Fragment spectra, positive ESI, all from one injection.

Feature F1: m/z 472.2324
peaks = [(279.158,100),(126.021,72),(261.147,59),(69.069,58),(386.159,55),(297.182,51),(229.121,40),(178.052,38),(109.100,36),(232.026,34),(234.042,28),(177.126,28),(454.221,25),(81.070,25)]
Best ion formula, uncertain: C23H38NO7S+. Estimated probability 0.70. Observed at 532 s.
Peak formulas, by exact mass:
  69.069: C5H9+
  81.070: C6H9+
  109.100: C8H13+
  126.021: C2H8NO3S+
  177.126: C12H17O+
  178.052: C6H12NO3S+
  229.121: C15H17O2+
  232.026: C8H10NO5S+
  234.042: C8H12NO5S+
  261.147: C16H21O3+
  279.158: C16H23O4+ (loss of C7H15NO3S)
  297.182: C20H25O2+ (loss of C3H13NO5S)
  386.159: C18H28NO6S+ (loss of C5H10O)
  454.221: C23H36NO6S+ (loss of H2O)

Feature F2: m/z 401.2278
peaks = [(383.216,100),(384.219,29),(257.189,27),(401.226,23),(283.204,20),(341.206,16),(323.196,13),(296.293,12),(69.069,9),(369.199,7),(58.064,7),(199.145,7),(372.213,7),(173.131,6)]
Small ions: 173.131 C13H17+, 69.069 C5H9+, 58.064 C3H8N+. Observed at 536 s.

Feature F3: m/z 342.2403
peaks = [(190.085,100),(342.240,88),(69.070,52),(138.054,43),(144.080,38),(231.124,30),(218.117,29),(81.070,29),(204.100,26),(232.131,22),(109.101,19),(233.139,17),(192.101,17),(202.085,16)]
Best ion formula, uncertain: C22H32NO2+. Estimated probability 0.66. Observed at 592 s.
Peak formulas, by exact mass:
  69.070: C5H9+
  81.070: C6H9+
  109.101: C8H13+
  138.054: C7H8NO2+
  144.080: C10H10N+ (loss of C12H22O2)
  190.085: C11H12NO2+ (loss of C11H20)
  192.101: C11H14NO2+ (loss of C11H18)
  202.085: C12H12NO2+ (loss of C10H20)
  204.100: C12H14NO2+ (loss of C10H18)
  218.117: C13H16NO2+ (loss of C9H16)
  231.124: C14H17NO2+•
  232.131: C14H18NO2+ (loss of C8H14)
  233.139: C14H19NO2+•
  342.240: C22H32NO2+ precursor

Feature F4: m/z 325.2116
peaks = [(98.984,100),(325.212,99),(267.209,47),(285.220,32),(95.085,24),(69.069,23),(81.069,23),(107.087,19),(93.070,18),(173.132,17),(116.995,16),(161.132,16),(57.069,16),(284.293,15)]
Best ion formula, uncertain: C20H30NaO2+. A better scan would help confirm this. Estimated probability 0.86. Observed at 598 s.
Peak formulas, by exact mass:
  57.069: C4H9+
  69.069: C5H9+
  81.069: C6H9+
  93.070: C7H9+
  95.085: C7H11+
  161.132: C12H17+ (loss of C8H13NaO2)
  173.132: C13H17+ (loss of C7H13NaO2)
  267.209: C20H27+ (loss of H3NaO2)
  285.220: C20H29O+ (loss of HNaO)
  325.212: C20H30NaO2+ precursor
Candidates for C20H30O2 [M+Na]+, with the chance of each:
  0.31 Methyltestosterone, CC12CCC(=O)C=C1CCC1C2CCC2(C)C1CCC2(C)O
  0.06 Metenolone, CC1=CC(=O)CC2CCC3C4CCC(O)C4(C)CCC3C12C
  0.03 peretinoin, CC(C)=CCCC(C)=CCCC(C)=CC=CC(C)=CC(=O)O
  0.03 Labdadienedial, C=C1CCC2C(C)(C)CCCC2(C)C1CC=C(C=O)CC=O
  0.57 something else

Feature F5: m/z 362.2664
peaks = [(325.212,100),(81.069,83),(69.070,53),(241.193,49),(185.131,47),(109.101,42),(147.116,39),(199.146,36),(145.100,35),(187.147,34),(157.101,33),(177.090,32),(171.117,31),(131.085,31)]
Ion formula C22H36NO3+; adduct and structure open. Estimated probability 1.00. Observed at 608 s.
Peak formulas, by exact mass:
  69.070: C5H9+
  81.069: C6H9+
  109.101: C8H13+
  131.085: C10H11+
  145.100: C11H13+
  147.116: C11H15+
  157.101: C12H13+
  177.090: C11H13O2+ (loss of C11H23NO)
  185.131: C14H17+ (loss of C8H19NO3)
  187.147: C14H19+ (loss of C8H17NO3)
  199.146: C15H19+ (loss of C7H17NO3)
  241.193: C18H25+ (loss of C4H11NO3)

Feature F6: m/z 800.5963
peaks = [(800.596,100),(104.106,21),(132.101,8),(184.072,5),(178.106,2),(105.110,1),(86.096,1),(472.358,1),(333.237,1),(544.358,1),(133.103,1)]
Best ion formula, uncertain: C48H82NO8+. Observed at 640 s.
Peak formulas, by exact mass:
  86.096: C5H12N+
  104.106: C5H14NO+
  132.101: C6H14NO2+
  178.106: C7H16NO4+
  184.072: C9H12O4+•
  800.596: C48H82NO8+ precursor

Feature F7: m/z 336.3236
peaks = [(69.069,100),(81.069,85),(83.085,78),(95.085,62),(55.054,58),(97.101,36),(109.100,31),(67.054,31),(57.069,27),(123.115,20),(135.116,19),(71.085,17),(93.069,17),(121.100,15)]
A weak lead: FA 22:2 amide, C22H41NO, [M+H]+. Estimated probability 0.91. Observed at 642 s.
Peak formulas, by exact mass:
  55.054: C4H7+
  57.069: C4H9+
  67.054: C5H7+
  69.069: C5H9+
  71.085: C5H11+
  81.069: C6H9+
  83.085: C6H11+
  93.069: C7H9+
  95.085: C7H11+
  97.101: C7H13+
  109.100: C8H13+
  121.100: C9H13+
  135.116: C10H15+

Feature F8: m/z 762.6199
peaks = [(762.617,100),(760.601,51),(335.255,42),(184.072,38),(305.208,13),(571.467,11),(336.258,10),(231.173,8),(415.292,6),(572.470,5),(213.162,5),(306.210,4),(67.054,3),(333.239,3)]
Small ions: 67.054 C5H7+. Observed at 656 s.

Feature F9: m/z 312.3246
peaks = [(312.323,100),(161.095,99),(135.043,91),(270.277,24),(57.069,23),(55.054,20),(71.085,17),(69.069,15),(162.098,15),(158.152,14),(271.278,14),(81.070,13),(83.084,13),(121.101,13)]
Best ion formula, uncertain: C20H42NO+. Observed at 658 s.

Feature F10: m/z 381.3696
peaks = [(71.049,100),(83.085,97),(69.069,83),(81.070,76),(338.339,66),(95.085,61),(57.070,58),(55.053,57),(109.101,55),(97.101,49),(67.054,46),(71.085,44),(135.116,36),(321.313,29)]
Likely formula C25H48O2 ([M+H]+, ion C25H49O2+). Estimated probability 0.72. Observed at 671 s.
Peak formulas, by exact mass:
  55.053: C4H7+
  57.070: C4H9+
  67.054: C5H7+
  69.069: C5H9+
  71.049: C4H7O+
  71.085: C5H11+
  81.070: C6H9+
  83.085: C6H11+
  95.085: C7H11+
  97.101: C7H13+
  109.101: C8H13+
  135.116: C10H15+
  321.313: C22H41O+ (loss of C3H8O)

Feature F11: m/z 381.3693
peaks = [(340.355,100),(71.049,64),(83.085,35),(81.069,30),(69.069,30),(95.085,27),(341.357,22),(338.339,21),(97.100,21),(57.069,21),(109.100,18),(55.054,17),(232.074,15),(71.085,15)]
Likely formula C25H48O2 ([M+H]+, ion C25H49O2+). Estimated probability 0.70. Observed at 675 s.
Peak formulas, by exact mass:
  55.054: C4H7+
  57.069: C4H9+
  69.069: C5H9+
  71.049: C4H7O+
  71.085: C5H11+
  81.069: C6H9+
  83.085: C6H11+
  95.085: C7H11+
  97.100: C7H13+
  109.100: C8H13+

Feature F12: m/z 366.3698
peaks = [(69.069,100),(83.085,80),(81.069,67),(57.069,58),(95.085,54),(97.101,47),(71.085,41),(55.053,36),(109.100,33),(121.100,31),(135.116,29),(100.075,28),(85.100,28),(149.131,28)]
Likely formula C24H47NO ([M+H]+, ion C24H48NO+). Likely class: Fatty Acyls. A better scan would help confirm this. Estimated probability 0.89. Observed at 683 s.
Peak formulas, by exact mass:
  55.053: C4H7+
  57.069: C4H9+
  69.069: C5H9+
  71.085: C5H11+
  81.069: C6H9+
  83.085: C6H11+
  85.100: C6H13+
  95.085: C7H11+
  97.101: C7H13+
  100.075: C5H10NO+
  109.100: C8H13+
  121.100: C9H13+
  135.116: C10H15+
  149.131: C11H17+

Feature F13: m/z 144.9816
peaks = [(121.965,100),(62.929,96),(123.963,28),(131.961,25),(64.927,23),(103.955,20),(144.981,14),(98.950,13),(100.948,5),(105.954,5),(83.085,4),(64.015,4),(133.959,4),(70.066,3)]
Likely inorganic or metal-containing ion. Estimated probability 0.80. Observed at 708 s.

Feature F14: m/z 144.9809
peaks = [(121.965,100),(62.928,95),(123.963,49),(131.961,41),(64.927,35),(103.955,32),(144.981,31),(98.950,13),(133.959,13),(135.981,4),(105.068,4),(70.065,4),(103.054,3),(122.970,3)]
Likely inorganic or metal-containing ion. Estimated probability 0.80. Observed at 710 s.

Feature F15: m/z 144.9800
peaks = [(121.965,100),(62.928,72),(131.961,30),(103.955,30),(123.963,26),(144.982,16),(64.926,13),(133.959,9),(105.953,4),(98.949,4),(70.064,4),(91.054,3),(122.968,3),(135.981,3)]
Likely inorganic or metal-containing ion. Estimated probability 0.80. Observed at 713 s.

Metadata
The study covers: Taonia atomaria, Dictyota dichotoma, Dictyota spiralis, Padina pavonica
MS platform: HR-LCMS q-Tof
Sample metadata: material: brown alga thallus
Data set: 4 seaweed surface and total metabolome Villefranche CMAPO project
